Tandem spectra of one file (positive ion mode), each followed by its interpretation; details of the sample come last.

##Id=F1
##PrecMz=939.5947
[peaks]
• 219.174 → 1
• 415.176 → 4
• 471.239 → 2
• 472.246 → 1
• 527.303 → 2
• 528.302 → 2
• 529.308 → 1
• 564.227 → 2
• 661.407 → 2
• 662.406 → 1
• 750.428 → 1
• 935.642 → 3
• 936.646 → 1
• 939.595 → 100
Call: [M+Na]+ of C56H84O10; a weak lead is CC(C)(C)c1cc(CCC(=O)OCC(CO)(COC(=O)CCc2cc(C(C)(C)C)c(O)c(C(C)(C)C)c2)COC(=O)CCc2cc(C(C)(C)C)c(O)c(C(C)(C)C)c2)cc(C(C)(C)C)c1O or something close to it. It comes off at 646 s.
Structure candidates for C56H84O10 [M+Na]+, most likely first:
- 0.43 CC(C)(C)c1cc(CCC(=O)OCC(CO)(COC(=O)CCc2cc(C(C)(C)C)c(O)c(C(C)(C)C)c2)COC(=O)CCc2cc(C(C)(C)C)c(O)c(C(C)(C)C)c2)cc(C(C)(C)C)c1O
- 0.08 COCC(COC(=O)CCc1cc(C(C)C)c(O)c(C(C)(C)C)c1)(COC(=O)CCc1cc(C(C)(C)C)c(O)c(C(C)(C)C)c1)COC(=O)CCc1cc(C(C)(C)C)c(O)c(C(C)(C)C)c1
- 0.49 not listed
Fragment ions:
- 529.308 = C36H42NaO2+
- 939.595 = C56H84NaO10+ precursor

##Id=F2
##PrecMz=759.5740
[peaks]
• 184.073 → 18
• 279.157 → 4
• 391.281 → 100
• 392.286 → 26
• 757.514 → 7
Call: Ion formula probably C44H80NaO8+. It comes off at 631 s.
Fragment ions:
- 279.157 = C14H24NaO4+
- 391.281 = C22H40NaO4+

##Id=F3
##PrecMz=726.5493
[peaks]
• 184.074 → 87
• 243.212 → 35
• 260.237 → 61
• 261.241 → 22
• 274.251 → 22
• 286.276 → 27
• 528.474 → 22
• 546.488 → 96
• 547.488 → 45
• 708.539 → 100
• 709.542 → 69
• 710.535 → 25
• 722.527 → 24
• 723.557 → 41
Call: Precursor loses H2O to 708.539, C6H12O6 to 546.488. It comes off at 645 s.

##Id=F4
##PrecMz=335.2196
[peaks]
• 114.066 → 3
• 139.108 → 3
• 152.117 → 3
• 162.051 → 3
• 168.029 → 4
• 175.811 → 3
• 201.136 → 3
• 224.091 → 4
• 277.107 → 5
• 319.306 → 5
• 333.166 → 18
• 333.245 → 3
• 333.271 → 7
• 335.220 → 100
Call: Ion formula probably C18H32NaO4+. This ion alone may not settle the call. It comes off at 559 s.

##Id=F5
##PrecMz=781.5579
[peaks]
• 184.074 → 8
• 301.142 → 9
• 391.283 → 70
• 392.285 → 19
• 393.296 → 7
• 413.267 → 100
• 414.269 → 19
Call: Ion formula probably C44H79NO8P+. What was isolated is the M+1 isotope of that ion. It comes off at 628 s.

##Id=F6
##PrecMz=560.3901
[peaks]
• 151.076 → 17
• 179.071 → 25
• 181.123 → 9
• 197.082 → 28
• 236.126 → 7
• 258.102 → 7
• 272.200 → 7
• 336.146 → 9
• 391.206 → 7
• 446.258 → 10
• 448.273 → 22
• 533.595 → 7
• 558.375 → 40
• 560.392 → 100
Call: Ion formula probably C31H55NNaO6+. It comes off at 614 s.

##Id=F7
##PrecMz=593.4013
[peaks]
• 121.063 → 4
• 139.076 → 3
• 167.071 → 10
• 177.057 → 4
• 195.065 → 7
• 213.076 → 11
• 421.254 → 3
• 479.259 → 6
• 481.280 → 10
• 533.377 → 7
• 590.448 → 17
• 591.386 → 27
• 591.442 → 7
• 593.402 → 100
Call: Ion formula probably C32H58NaO8+. It comes off at 646 s.

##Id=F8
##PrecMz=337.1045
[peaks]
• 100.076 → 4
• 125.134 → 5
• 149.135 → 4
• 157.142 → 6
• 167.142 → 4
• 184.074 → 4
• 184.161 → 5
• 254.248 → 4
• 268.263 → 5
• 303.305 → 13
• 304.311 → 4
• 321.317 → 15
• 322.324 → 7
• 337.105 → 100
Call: By mass alone: 125.134 C9H17+. It comes off at 635 s.

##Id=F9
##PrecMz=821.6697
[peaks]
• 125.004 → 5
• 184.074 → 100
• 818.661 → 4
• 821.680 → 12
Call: Ion formula probably C45H94N2O8P+. This scan alone may not settle the call. It comes off at 643 s.
Fragment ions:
- 184.074 = C5H15NO4P+
- 821.680 = C45H94N2O8P+ precursor

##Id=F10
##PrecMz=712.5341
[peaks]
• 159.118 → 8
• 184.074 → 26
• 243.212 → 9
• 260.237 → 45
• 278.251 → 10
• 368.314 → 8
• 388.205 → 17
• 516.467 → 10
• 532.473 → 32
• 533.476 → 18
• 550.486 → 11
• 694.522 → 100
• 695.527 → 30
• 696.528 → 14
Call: Likely formula C40H73NO9 ([M+H]+, ion C40H74NO9+). Class: Sphingolipids. It comes off at 633 s.
Fragment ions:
- 159.118 = C12H15+
- 243.212 = C18H27+
- 260.237 = C18H30N+
- 516.467 = C30H62NO5+
- 532.473 = C34H62NO3+
- 550.486 = C34H64NO4+
- 694.522 = C40H72NO8+

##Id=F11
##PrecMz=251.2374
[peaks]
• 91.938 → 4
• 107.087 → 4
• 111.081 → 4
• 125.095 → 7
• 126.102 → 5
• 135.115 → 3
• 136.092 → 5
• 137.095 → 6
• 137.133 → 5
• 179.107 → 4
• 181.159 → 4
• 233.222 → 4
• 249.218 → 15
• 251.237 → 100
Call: Ion formula probably C17H31O+. It comes off at 574 s.

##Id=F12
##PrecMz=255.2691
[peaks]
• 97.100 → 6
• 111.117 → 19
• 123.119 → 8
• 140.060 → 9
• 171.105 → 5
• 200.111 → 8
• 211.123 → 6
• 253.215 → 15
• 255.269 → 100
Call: Ion formula C17H35O+; adduct and structure open. This scan alone may not settle the call. It comes off at 624 s.

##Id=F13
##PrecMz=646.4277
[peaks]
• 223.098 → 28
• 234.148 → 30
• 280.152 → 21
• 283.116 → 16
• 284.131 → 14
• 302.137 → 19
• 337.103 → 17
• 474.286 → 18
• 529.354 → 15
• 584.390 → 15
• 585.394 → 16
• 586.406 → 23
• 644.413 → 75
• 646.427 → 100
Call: Ion formula probably C35H61NNaO8+. This scan alone may not settle the call. It comes off at 612 s.
Fragment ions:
- 223.098 = C12H15O4+
- 280.152 = C13H23NNaO4+
- 284.131 = C17H18NO3+
- 474.286 = C25H41NNaO6+
- 584.390 = C33H55NNaO6+
- 586.406 = C33H57NNaO6+
- 646.427 = C35H61NNaO8+ precursor

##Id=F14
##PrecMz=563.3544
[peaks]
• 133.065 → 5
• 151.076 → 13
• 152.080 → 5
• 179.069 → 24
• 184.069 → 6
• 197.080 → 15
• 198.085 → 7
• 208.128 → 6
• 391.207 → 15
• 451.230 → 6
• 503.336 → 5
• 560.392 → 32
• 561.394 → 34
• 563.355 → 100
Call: Ion formula probably C30H52NaO8+. It comes off at 614 s.

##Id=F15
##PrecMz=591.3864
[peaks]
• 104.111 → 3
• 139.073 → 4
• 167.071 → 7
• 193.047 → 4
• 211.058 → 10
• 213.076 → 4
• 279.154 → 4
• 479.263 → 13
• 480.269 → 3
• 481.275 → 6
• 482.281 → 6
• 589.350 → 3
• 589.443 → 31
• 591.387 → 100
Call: Likely formula C32H56O8 ([M+Na]+, ion C32H56NaO8+). This scan alone may not settle the call. It comes off at 643 s.
Fragment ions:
- 139.073 = C6H12NaO2+
- 167.071 = C9H11O3+
- 193.047 = C8H10NaO4+
- 211.058 = C8H12NaO5+
- 213.076 = C10H13O5+
- 479.263 = C24H40NaO8+
- 481.275 = C24H42NaO8+
- 591.387 = C32H56NaO8+ precursor

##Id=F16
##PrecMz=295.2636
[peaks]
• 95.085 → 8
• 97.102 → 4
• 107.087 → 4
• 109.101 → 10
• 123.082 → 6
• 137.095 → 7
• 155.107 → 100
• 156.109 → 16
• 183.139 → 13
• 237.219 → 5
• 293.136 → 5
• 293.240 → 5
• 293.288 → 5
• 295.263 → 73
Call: Likely formula C19H34O2 ([M+H]+, ion C19H35O2+). This scan alone may not settle the call. It comes off at 597 s.
Fragment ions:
- 95.085 = C7H11+
- 97.102 = C7H13+
- 107.087 = C8H11+
- 109.101 = C8H13+
- 155.107 = C9H15O2+
- 183.139 = C11H19O2+
- 295.263 = C19H35O2+ precursor

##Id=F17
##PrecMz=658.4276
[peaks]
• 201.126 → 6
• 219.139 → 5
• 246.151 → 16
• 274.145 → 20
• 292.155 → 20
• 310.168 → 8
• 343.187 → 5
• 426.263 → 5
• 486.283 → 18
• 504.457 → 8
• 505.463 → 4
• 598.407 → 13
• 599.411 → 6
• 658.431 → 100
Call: Precursor loses C2H4O2 to 598.407. It comes off at 627 s.

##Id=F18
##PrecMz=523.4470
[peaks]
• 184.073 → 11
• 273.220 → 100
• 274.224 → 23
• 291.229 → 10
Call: Ion formula probably C34H60NaO2+. It comes off at 556 s.
Fragment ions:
- 291.229 = C17H32NaO2+

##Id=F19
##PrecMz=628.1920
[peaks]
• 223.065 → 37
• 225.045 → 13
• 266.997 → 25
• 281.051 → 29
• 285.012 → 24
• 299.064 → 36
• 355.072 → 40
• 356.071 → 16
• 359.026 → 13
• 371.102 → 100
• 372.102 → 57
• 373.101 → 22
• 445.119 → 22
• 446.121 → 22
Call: Not annotated. It comes off at 610 s.

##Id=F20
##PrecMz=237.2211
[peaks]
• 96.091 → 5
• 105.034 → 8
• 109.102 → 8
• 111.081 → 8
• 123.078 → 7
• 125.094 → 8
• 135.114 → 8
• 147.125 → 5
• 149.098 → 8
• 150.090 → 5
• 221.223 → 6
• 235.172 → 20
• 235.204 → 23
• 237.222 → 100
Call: Ion formula probably C16H29O+. It comes off at 569 s.

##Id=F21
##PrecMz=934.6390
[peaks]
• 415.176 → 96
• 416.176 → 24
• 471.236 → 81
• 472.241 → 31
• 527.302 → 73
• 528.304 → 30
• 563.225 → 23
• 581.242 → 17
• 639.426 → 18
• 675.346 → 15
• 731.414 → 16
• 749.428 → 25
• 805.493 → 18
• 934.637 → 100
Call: [M+NH4]+ of C56H84O10; a weak lead is CC(C)(C)c1cc(CCC(=O)OCC(CO)(COC(=O)CCc2cc(C(C)(C)C)c(O)c(C(C)(C)C)c2)COC(=O)CCc2cc(C(C)(C)C)c(O)c(C(C)(C)C)c2)cc(C(C)(C)C)c1O or something close to it. This ion alone may not settle the call. It comes off at 647 s.
Fragment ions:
- 415.176 = C23H27O7+
- 527.302 = C31H43O7+
- 581.242 = C32H37O10+
- 639.426 = C39H59O7+
- 749.428 = C44H61O10+
- 805.493 = C48H69O10+
- 934.637 = C56H88NO10+ precursor

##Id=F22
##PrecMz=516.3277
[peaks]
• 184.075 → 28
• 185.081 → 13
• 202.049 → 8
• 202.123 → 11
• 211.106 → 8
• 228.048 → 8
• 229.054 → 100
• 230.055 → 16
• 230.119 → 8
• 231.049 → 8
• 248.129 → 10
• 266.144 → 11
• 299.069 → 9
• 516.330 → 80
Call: Ion formula probably C28H47NNaO6+. This scan alone may not settle the call. It comes off at 569 s.

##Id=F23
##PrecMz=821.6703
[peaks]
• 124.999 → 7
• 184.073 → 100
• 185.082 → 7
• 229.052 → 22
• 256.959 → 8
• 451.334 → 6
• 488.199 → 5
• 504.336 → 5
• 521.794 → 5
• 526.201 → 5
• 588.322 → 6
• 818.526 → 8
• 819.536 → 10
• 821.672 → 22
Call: Ion formula probably C45H94N2O8P+. It comes off at 565 s.
Fragment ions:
- 184.073 = C5H15NO4P+
- 185.082 = C9H13O4+
- 821.672 = C45H94N2O8P+ precursor

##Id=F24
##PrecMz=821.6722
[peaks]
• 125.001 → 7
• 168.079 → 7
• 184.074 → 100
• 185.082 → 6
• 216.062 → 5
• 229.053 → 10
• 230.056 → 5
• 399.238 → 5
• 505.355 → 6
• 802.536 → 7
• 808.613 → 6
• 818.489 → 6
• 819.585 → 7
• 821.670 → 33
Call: Ion formula probably C45H94N2O8P+. It comes off at 606 s.
Fragment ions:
- 125.001 = C2H6O4P+
- 168.079 = C5H15NO3P+
- 184.074 = C5H15NO4P+
- 185.082 = C9H13O4+
- 821.670 = C45H94N2O8P+ precursor

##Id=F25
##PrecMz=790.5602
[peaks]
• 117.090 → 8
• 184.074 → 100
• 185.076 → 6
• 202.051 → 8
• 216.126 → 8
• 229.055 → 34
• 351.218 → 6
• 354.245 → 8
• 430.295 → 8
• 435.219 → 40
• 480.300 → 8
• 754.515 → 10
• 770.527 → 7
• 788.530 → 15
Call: Tentatively the lipid PC 34:2;O2 (C42H80NO10P, [M+H]+). It comes off at 591 s.
Fragment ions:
- 184.074 = C5H15NO4P+
- 202.051 = C11H8NO3+
- 351.218 = C20H31O5+
- 354.245 = C23H32NO2+

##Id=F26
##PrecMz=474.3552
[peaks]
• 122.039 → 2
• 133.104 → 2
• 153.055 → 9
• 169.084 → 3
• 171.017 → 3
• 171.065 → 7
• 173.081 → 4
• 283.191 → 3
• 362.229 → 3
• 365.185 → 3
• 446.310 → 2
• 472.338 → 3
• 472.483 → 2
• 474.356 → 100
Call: Ion formula probably C29H48NO4+. This scan alone may not settle the call. It comes off at 624 s.

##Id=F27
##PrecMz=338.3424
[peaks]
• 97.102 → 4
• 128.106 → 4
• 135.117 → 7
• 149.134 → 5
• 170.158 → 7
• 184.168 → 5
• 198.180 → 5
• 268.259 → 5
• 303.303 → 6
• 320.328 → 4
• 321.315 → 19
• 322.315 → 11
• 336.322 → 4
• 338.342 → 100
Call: Probably FA 22:1 amide, C22H43NO, as [M+H]+. It comes off at 643 s.

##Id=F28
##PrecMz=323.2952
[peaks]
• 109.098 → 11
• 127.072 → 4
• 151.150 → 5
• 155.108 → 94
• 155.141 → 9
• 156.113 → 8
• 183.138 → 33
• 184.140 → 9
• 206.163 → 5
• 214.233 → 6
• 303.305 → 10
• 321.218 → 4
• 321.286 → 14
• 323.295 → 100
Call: Ion formula probably C21H39O2+. This scan alone may not settle the call. It comes off at 636 s.
Structure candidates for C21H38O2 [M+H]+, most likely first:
- 0.12 decyl undec-10-ynoate, C#CCCCCCCCCC(=O)OCCCCCCCCCC
- 0.07 3-Hexadecyl-5-methylfuran-2(5H)-one, CCCCCCCCCCCCCCCCC1=CC(C)OC1=O
- 0.81 not listed
Fragment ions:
- 151.150 = C11H19+
- 155.108 = C9H15O2+
- 183.138 = C11H19O2+
- 323.295 = C21H39O2+ precursor

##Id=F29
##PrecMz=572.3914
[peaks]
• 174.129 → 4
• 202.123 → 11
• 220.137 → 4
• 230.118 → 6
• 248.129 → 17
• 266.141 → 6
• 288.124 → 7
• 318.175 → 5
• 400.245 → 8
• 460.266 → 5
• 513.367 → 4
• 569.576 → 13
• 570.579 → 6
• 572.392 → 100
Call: By mass alone: 174.129 C12H16N+. It comes off at 628 s.

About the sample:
Sample origin: Tunicata
Instrument: Bruker Maxis qTOF
Preparation in this study: Tunicate extracts analysed on a Bruker Maxis qTOF mass spectrometer.
Material: tunicate extract
Setting: South Africa marine collection
Method: Bruker Maxis qTOF
Project: South African Tunicate Collection
Keywords: Tunicates
